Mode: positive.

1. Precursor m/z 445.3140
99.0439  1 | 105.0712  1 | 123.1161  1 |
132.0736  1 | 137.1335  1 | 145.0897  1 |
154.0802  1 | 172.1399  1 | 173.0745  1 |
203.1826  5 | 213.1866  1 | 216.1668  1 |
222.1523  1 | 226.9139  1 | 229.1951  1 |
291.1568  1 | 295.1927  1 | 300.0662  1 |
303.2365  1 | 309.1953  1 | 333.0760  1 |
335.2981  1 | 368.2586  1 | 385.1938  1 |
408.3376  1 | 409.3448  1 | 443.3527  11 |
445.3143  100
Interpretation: Tentative composition C22H46NaO7+. Another ion of the same compound would help confirm this. Elutes at 5.9 min.

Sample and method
Sample origin: Homo sapiens
Instrument: maXis impact HD
Preparation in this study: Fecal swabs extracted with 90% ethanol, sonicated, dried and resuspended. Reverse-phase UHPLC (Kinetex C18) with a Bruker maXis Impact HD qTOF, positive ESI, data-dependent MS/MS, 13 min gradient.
Material: stool (fecal swab)
Method: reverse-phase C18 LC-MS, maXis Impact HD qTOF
Extract: 90% ethanol-water
Project: American Gut Phase 1 - Metabolomics
MassIVE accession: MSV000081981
